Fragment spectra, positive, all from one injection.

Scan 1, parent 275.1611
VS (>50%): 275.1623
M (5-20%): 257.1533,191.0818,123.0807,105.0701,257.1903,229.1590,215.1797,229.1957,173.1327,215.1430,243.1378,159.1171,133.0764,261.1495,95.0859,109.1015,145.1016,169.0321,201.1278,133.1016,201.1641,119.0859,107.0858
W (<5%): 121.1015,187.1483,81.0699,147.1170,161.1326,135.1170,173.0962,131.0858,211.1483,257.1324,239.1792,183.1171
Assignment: Composition C15H24NaO3+; not identified further. Another ion of the same compound would help confirm this. Estimated probability 0.93. Eluted at 18.4 min.
Peak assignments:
- 81.0699 = C6H9+
- 95.0859 = C7H11+
- 105.0701 = C8H9+
- 107.0858 = C8H11+
- 109.1015 = C8H13+
- 119.0859 = C9H11+
- 121.1015 = C9H13+
- 123.0807 = C8H11O+
- 131.0858 = C10H11+
- 133.1016 = C10H13+
- 135.1170 = C10H15+
- 145.1016 = C11H13+
- 147.1170 = C11H15+
- 159.1171 = C12H15+
- 161.1326 = C12H17+
- 173.0962 = C12H13O+
- 173.1327 = C13H17+
- 183.1171 = C14H15+ loss of CH9NaO3
- 187.1483 = C14H19+ loss of CH5NaO3
- 201.1278 = C14H17O+ loss of CH7NaO2
- 201.1641 = C15H21+ loss of H3NaO3
- 215.1430 = C15H19O+ loss of H5NaO2
- 275.1623 = C15H24NaO3+ precursor

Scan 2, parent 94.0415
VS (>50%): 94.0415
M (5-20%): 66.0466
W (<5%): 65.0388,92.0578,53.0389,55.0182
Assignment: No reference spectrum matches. No formula scored well. Precursor loses CO to 66.0466. Small ions: 65.0388 C5H5+, 53.0389 C4H5+. Eluted at 18.2 min.

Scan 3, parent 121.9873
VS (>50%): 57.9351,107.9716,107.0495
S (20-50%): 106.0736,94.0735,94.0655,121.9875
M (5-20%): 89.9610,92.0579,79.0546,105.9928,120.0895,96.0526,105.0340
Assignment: Reads as inorganic or metal-containing ion. A better scan would help confirm this. Estimated probability 0.78. Eluted at 18.4 min.

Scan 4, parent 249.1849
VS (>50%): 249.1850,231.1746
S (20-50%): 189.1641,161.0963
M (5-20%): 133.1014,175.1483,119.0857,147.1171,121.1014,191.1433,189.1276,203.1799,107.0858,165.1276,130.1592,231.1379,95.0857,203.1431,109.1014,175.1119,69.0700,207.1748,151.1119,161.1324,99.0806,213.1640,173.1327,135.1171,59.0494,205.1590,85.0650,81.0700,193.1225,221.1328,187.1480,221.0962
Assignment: Ion C16H25O2+, likely [M+H]+ of C16H24O2; structure open. Estimated probability 0.79. Eluted at 18.3 min.
Peak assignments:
- 59.0494 = C3H7O+
- 69.0700 = C5H9+
- 81.0700 = C6H9+
- 85.0650 = C5H9O+
- 95.0857 = C7H11+
- 99.0806 = C6H11O+
- 107.0858 = C8H11+
- 109.1014 = C8H13+
- 119.0857 = C9H11+
- 121.1014 = C9H13+
- 133.1014 = C10H13+
- 135.1171 = C10H15+
- 147.1171 = C11H15+
- 151.1119 = C10H15O+ loss of C6H10O
- 161.0963 = C11H13O+ loss of C5H12O
- 161.1324 = C12H17+ loss of C4H8O2
- 165.1276 = C11H17O+ loss of C5H8O
- 173.1327 = C13H17+ loss of C3H8O2
- 175.1119 = C12H15O+ loss of C4H10O
- 175.1483 = C13H19+ loss of C3H6O2
- 187.1480 = C14H19+ loss of C2H6O2
- 189.1276 = C13H17O+ loss of C3H8O
- 189.1641 = C14H21+ loss of C2H4O2
- 191.1433 = C13H19O+ loss of C3H6O
- 193.1225 = C12H17O2+ loss of C4H8
- 203.1431 = C14H19O+ loss of C2H6O
- 203.1799 = C15H23+ loss of CH2O2
- 205.1590 = C14H21O+ loss of C2H4O
- 207.1748 = C14H23O+ loss of C2H2O
- 213.1640 = C16H21+ loss of 2 H2O
- 231.1746 = C16H23O+ loss of H2O
- 249.1850 = C16H25O2+ precursor

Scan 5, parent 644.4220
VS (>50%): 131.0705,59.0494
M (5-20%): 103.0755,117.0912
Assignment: Ion C30H62NO13+, likely [M+NH4]+ of C30H58O13; structure open. Estimated probability 0.89. Eluted at 18.3 min.
Peak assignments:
- 59.0494 = C3H7O+
- 103.0755 = C5H11O2+
- 117.0912 = C6H13O2+
- 131.0705 = C6H11O3+

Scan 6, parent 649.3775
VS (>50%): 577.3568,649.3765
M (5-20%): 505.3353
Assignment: Ion formula probably C30H58NaO13+. Estimated probability 0.52. Eluted at 18.3 min.
Peak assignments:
- 505.3353 = C24H50NaO9+
- 649.3765 = C30H58NaO13+ precursor

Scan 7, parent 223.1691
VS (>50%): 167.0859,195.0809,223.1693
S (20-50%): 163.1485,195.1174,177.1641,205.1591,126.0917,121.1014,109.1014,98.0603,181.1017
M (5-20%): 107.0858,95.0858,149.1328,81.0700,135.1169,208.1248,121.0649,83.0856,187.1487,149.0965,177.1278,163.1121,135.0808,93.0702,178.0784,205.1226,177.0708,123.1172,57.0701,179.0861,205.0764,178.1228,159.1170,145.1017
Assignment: Ion formula probably C14H23O2+. Eluted at 18.2 min.

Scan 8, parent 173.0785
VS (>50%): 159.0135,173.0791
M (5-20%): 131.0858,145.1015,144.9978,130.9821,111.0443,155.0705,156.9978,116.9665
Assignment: Ion formula probably C6H14NaO4+. Another ion of the same compound would help confirm this. Eluted at 18.3 min.

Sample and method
Instrument: Q Exactive HF
Study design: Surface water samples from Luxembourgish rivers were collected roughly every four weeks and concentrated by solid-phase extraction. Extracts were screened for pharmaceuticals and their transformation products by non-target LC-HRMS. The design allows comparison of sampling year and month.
Method: LC-HRMS Q Exactive HF, positive mode
Material: river surface water
Setting: river, Luxembourg monitoring
Extract: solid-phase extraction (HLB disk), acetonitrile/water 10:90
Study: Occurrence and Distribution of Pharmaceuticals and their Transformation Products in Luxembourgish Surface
